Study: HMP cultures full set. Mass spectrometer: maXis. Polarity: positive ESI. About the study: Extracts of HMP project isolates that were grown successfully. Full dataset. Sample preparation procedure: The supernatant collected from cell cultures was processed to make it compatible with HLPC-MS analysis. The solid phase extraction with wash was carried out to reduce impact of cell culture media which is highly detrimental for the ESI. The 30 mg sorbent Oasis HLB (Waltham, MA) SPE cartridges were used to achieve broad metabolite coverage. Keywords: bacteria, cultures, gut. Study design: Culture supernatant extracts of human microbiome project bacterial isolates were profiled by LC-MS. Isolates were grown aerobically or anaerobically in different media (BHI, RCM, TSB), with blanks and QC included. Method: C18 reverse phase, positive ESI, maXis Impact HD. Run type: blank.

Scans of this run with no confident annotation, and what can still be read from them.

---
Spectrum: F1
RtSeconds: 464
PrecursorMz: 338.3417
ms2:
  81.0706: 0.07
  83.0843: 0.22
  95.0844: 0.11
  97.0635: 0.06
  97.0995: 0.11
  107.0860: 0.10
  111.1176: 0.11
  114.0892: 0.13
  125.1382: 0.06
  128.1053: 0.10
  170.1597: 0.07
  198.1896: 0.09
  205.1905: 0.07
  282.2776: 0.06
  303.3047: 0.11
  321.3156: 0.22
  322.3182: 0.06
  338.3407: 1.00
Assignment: A weak lead: FA 22:1 amide, C22H43NO, [M+H]+. Estimated probability 0.56.
Assigned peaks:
  338.3407 = C22H44NO+ (precursor)
  321.3156 = C22H41O+ (loss of NH3)
  303.3047 = C22H39+ (loss of H2O + NH3)
  282.2776 = C18H36NO+ (loss of C4H8)
  111.1176 = C8H15+
  107.0860 = C8H11+
  97.0635 = C6H9O+
  95.0844 = C7H11+
  83.0843 = C6H11+
  81.0706 = C6H9+

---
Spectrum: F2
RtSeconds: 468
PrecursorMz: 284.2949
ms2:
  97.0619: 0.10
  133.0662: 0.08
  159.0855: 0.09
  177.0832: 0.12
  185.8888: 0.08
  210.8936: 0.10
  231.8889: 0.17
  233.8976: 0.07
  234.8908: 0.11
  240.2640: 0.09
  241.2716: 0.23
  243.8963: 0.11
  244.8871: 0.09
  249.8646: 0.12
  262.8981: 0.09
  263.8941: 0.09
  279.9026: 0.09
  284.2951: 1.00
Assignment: Ion formula probably C18H38NO+.

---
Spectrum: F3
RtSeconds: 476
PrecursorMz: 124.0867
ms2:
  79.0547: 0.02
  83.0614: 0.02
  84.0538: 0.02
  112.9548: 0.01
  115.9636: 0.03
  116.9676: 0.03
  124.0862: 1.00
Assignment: Ion formula C6H10N3+; adduct and structure open. A better scan would help confirm this.

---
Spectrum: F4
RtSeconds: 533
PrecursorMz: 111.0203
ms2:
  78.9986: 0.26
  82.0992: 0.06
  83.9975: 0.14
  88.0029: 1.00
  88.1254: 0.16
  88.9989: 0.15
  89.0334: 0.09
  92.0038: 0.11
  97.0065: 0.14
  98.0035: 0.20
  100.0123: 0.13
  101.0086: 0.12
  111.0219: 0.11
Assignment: Ion formula probably C2H8O3P+. A better scan would help confirm this. Much of the strong signal is not assigned to this ion.

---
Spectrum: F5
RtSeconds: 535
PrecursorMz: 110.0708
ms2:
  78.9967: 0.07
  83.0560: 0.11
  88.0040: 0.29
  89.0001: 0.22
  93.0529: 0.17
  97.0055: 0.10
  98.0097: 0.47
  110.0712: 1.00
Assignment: Ion formula probably C5H8N3+. A better scan would help confirm this.

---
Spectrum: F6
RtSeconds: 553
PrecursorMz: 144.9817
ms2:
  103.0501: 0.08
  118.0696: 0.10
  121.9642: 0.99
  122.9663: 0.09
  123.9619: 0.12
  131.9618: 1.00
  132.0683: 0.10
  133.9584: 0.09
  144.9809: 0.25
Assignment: Likely inorganic or metal-containing ion. Estimated probability 0.80.

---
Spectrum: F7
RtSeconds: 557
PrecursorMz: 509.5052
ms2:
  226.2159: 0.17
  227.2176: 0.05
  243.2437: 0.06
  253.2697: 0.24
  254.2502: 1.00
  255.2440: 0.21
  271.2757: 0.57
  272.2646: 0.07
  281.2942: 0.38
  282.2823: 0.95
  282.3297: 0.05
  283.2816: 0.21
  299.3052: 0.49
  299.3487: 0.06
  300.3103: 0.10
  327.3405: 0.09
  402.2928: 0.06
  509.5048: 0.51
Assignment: Ion formula C32H65N2O2+; adduct and structure open. A better scan would help confirm this.

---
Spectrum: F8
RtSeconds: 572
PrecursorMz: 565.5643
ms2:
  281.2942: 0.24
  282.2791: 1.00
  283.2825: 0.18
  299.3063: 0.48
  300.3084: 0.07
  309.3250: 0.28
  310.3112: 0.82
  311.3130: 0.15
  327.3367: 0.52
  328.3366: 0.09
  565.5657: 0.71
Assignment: Likely N-[2-(hexadecanoylamino)ethyl]octadecanamide, CCCCCCCCCCCCCCCCCC(=O)NCCNC(=O)CCCCCCCCCCCCCCC or a close isomer (C36H72N2O2, [M+H]+). Class: Fatty Acyls. Estimated probability 0.73.
Assigned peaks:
  565.5657 = C36H73N2O2+ (precursor)
  327.3367 = C20H43N2O+
  310.3112 = C20H40NO+
  309.3250 = C20H41N2+
  299.3063 = C18H39N2O+
  282.2791 = C18H36NO+
  281.2942 = C18H37N2+
Chance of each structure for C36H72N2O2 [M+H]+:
  N-[2-(hexadecanoylamino)ethyl]octadecanamide, CCCCCCCCCCCCCCCCCC(=O)NCCNC(=O)CCCCCCCCCCCCCCC (73%)
  none of these (27%)

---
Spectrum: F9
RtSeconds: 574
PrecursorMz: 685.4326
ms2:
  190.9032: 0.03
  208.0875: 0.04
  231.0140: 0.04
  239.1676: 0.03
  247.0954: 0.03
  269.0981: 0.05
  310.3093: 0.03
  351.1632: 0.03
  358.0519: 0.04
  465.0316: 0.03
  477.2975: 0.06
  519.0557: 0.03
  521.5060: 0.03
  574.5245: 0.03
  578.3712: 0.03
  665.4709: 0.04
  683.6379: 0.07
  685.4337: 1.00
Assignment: Ion formula probably C42H63NaO4P+. A better scan would help confirm this.

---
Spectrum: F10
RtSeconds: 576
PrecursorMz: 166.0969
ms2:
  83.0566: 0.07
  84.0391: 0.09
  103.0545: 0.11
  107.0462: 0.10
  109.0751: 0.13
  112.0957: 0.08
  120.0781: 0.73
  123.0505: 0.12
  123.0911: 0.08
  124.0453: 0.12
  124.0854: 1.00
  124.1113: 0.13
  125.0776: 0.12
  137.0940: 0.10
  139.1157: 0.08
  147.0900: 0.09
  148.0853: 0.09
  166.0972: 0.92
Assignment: Likely formula C8H11N3O ([M+H]+, ion C8H12N3O+). A better scan would help confirm this. Estimated probability 0.81.
Assigned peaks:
  166.0972 = C8H12N3O+ (precursor)
  148.0853 = C8H10N3+ (loss of H2O)
  137.0940 = C7H11N3+•
  124.0854 = C6H10N3+ (loss of C2H2O)
  123.0911 = C7H11N2+ (loss of HNCO)
  109.0751 = C6H9N2+ (loss of C2H3NO)
  107.0462 = C5H5N3+•

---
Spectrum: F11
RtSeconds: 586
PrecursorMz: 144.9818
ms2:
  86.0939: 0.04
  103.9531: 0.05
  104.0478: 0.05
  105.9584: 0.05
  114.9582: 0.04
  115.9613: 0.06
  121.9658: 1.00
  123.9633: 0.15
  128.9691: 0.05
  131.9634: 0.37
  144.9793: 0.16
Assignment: Likely inorganic or metal-containing ion. Estimated probability 0.80.

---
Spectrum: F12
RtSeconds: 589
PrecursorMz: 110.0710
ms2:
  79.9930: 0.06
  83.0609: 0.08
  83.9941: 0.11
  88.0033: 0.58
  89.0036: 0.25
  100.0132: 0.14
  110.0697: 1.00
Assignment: Ion formula C5H8N3+; adduct and structure open. A better scan would help confirm this.

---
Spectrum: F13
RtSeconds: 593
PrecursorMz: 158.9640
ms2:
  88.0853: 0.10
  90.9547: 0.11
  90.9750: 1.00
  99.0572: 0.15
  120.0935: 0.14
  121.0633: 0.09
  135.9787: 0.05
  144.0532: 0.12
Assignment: Probably not a sample metabolite as such: salt cluster ion, C2H2O4Na3+. A better scan would help confirm this. Estimated probability 0.94.

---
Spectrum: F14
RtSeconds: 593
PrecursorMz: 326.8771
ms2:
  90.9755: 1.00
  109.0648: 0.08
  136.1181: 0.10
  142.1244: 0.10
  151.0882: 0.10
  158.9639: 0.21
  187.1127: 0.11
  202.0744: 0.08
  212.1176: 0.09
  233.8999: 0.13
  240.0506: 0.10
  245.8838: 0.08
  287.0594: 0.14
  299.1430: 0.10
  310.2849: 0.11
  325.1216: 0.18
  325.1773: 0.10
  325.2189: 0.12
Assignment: Probably not a sample metabolite as such: salt cluster ion, C2H4O4Cl2F3Na3K+. A better scan would help confirm this. Estimated probability 0.95.

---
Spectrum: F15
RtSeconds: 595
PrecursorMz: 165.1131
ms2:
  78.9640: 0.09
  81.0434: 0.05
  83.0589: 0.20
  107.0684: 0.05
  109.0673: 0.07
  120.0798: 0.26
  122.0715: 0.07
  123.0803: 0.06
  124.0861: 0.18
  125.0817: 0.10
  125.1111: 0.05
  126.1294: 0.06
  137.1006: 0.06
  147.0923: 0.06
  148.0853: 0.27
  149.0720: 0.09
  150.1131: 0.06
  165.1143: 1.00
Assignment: Ion formula C8H13N4+; adduct and structure open.

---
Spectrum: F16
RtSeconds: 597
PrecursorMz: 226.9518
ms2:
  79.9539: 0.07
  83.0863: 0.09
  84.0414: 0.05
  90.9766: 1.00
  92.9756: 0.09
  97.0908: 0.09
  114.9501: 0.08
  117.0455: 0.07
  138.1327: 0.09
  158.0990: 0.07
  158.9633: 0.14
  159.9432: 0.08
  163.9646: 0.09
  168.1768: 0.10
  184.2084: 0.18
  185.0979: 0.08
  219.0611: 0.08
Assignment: Probably not a sample metabolite as such: salt cluster ion, C3HO4F3Na3+. A better scan would help confirm this. Estimated probability 0.95.

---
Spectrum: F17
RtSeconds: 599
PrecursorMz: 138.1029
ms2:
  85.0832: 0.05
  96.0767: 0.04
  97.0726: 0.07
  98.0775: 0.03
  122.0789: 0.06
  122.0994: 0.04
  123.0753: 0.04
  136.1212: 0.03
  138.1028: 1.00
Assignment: Ion formula probably C7H12N3+.

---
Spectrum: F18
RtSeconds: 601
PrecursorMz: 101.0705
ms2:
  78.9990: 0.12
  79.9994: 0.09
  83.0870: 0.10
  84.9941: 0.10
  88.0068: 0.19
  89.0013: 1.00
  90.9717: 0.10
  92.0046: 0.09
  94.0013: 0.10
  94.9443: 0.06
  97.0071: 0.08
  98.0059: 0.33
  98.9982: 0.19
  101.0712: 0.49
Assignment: Ion formula probably C4H9N2O+. A better scan would help confirm this. Much of the strong signal is not assigned to this ion.

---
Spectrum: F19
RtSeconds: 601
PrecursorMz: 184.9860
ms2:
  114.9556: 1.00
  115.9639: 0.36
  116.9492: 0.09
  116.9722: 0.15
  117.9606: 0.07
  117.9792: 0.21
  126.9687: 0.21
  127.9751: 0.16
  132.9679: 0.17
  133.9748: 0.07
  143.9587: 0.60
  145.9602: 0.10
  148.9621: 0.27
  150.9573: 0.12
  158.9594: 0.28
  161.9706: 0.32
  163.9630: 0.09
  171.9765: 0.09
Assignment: Likely inorganic or metal-containing ion. Estimated probability 0.80.

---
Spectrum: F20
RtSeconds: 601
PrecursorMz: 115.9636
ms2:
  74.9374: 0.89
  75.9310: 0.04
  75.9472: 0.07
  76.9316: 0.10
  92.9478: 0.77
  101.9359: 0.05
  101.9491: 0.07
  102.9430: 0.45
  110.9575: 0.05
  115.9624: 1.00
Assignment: Likely inorganic or metal-containing ion. Estimated probability 0.80.
